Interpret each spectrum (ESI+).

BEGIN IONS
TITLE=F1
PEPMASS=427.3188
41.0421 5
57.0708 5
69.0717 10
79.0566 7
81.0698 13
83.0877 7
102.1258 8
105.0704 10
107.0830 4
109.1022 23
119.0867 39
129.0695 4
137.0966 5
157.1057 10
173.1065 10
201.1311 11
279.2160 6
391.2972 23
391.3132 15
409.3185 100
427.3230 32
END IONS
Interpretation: Ion formula probably C28H43O3+. Observed at 8.2 min.

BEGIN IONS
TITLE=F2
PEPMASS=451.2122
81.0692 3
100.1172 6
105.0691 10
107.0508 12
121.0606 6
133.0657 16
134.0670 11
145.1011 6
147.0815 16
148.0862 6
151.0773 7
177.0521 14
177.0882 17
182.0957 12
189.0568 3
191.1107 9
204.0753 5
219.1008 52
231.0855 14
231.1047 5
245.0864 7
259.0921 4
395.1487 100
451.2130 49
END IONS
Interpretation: Precursor loses C4H8 to 395.1487. Fragments with one fitting formula: 145.1011 C11H13+. No confident formula. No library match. Observed at 8.2 min.

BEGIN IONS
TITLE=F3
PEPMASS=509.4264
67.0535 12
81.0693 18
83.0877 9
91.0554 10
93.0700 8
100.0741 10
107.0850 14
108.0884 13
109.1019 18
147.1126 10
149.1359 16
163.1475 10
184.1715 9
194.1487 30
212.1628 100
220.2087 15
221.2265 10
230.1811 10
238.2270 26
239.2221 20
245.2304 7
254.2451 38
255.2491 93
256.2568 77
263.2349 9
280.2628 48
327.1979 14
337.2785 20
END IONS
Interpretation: Fragments with one fitting formula: 147.1126 C6H15N2O2+, 109.1019 C8H13+, 93.0700 C7H9+, 91.0554 C7H7+. No confident formula. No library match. Observed at 8.2 min.

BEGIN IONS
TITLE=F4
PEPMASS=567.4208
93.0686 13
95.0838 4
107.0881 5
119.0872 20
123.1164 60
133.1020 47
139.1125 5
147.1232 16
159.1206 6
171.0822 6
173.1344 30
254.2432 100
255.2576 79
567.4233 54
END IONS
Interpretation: Fragments with one fitting formula: 147.1232 C5H15N4O+, 139.1125 C9H15O+, 133.1020 C10H13+. No confident formula. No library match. Observed at 8.2 min.

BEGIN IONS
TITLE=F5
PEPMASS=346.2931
55.0576 11
67.0564 24
69.0734 24
71.0502 9 C4H7O+
79.0556 20 C6H7+
81.0700 46 C6H9+
83.0875 30
93.0699 31 C7H9+
95.0847 50 C7H11+
97.0651 12 C6H9O+
97.1033 29
107.0873 17
109.0999 19
111.1155 23
121.1013 67 C9H13+
123.1153 38
133.0623 19
135.1169 48 C10H15+
137.1402 10
139.1065 13
149.1314 20 C11H17+
163.1518 14
219.2094 51 C16H27+
237.2025 13
237.2209 100 C16H29O+
255.2290 13
283.2740 14
311.2607 100 C19H35O3+ (loss of H2O + NH3)
END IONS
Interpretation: C19H40NO4+; most likely C19H36O4 as [M+NH4]+. No structure assigned. Likely class: Glycerolipids. Observed at 8.3 min.

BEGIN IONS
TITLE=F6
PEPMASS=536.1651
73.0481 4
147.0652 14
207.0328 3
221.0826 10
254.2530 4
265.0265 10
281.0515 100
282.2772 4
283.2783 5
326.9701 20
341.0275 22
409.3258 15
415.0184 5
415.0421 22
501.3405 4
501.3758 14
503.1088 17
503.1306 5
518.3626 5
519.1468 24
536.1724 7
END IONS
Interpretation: Likely siloxane background ion. Observed at 8.2 min.

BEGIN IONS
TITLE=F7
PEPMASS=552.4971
71.0848 7 C5H11+
81.0725 10
83.0876 21
91.0554 9 C7H7+
105.0728 17
107.0508 16
109.1003 6 C8H13+
121.0672 10
121.1047 7
127.0772 8
133.0638 22 C9H9O+
135.1175 10 C10H15+
145.0681 29
147.0834 8
149.1373 6
163.0744 57 C10H11O2+
177.1618 9
193.1606 7
219.2100 32 C16H27+
223.1230 12
237.2226 22 C16H29O+
239.1064 12
245.2308 24
254.2496 100 C16H32NO+
281.2496 13 C18H33O2+
298.2713 6
307.1399 22
541.3473 29
END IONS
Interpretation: Ion formula probably C34H66NO4+. This scan alone may not settle the call. Observed at 8.1 min.

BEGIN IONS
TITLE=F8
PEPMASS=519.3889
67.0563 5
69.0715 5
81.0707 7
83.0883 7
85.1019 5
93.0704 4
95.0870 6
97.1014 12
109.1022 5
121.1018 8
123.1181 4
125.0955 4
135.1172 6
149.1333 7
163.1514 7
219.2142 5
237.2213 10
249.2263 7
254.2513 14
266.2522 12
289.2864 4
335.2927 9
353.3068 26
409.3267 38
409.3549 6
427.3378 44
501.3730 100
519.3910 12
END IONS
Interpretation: Ion formula C28H55O8+; adduct and structure open. This ion alone may not settle the call. Observed at 8.1 min.

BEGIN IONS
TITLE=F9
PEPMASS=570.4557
45.0352 5
89.0613 31
93.0719 4
133.0659 4
133.0869 32 C6H13O3+
177.1123 21 C8H17O4+
181.0840 6
221.1444 5
242.2532 8
275.2613 8
283.1659 4
290.2655 8
291.2712 6
327.1940 12
371.2307 100 C16H35O9+
535.4041 16
553.4202 10
553.4518 4
570.4536 86 C29H64NO9+ (precursor)
END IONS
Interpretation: C29H64NO9+; most likely C29H60O9 as [M+NH4]+. No structure assigned. This scan alone may not settle the call. Observed at 8.2 min.
Structure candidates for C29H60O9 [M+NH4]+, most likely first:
0.19 CCCCCCCCCCCC(C)OCCOCCOCCOCCOCCOCCOCCOCCO
0.05 CCCCCCCCCCCCCOCCOCCOCCOCCOCCOCCOCCOCCO
0.76 none of these

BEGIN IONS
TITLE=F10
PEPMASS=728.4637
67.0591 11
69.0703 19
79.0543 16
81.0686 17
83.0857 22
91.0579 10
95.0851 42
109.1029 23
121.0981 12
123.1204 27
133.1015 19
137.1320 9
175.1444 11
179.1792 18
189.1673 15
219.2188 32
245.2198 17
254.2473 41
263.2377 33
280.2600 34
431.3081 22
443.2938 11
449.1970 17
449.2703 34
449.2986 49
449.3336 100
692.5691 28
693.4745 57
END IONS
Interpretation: Fragments with one fitting formula: 133.1015 C10H13+, 83.0857 C6H11+, 79.0543 C6H7+, 69.0703 C5H9+. No confident formula. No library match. Observed at 8.3 min.

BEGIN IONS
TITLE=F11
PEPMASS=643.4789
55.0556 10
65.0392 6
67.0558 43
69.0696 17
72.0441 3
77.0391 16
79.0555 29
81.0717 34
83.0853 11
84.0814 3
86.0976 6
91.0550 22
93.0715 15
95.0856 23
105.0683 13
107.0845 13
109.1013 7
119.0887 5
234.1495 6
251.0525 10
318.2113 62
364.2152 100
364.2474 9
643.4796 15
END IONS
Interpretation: Fragments with one fitting formula: 109.1013 C8H13+, 95.0856 C7H11+, 91.0550 C7H7+, 86.0976 C5H12N+, 83.0853 C6H11+, 79.0555 C6H7+, 77.0391 C6H5+, 69.0696 C5H9+, 65.0392 C5H5+. Possible markers: 91.0550 (benzyl or tropylium). No confident formula. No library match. Observed at 8.3 min.

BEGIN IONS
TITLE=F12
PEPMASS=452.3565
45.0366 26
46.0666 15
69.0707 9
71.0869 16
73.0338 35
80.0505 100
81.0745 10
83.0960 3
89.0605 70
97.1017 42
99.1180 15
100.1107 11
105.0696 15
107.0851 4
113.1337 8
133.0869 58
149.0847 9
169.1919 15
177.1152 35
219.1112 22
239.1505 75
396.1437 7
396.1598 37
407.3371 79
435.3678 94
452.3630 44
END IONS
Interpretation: Precursor loses CH3NO to 407.3371. Fragments with one fitting formula: 113.1337 C8H17+, 105.0696 C8H9+, 99.1180 C7H15+, 97.1017 C7H13+, 89.0605 C4H9O2+, 80.0505 C5H6N+, 69.0707 C5H9+. Possible markers: 89.0605 (polyethylene glycol unit). No confident formula. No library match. Observed at 8.2 min.

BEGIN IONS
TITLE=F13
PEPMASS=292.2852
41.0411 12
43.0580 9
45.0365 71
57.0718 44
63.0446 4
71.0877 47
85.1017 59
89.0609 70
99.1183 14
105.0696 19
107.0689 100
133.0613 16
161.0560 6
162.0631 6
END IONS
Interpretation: Ion formula probably C16H38NO3+. This scan alone may not settle the call. Observed at 8.2 min.

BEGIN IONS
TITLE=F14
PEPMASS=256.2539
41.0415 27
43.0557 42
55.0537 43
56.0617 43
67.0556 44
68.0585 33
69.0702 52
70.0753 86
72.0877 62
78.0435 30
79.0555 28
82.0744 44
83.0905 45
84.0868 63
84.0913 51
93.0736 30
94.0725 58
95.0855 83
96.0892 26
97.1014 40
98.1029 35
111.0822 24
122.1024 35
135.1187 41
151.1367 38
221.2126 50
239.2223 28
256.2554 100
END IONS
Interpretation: Fragments with one fitting formula: 55.0537 C4H7+. No confident formula. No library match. Observed at 8.1 min.

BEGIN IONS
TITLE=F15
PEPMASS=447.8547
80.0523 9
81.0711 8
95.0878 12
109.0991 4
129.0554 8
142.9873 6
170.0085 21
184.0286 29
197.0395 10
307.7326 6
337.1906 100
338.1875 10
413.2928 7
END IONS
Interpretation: Fragments with one fitting formula: 170.0085 C6H4NO5+, 129.0554 C6H9O3+, 81.0711 C6H9+. No confident formula. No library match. Observed at 8.3 min.

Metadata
Acquired on: TripleTOF 5600
Method: positive mode, TripleTOF 5600
Run type: pooled QC
Study: Nitrogen deposition soil samples
MassIVE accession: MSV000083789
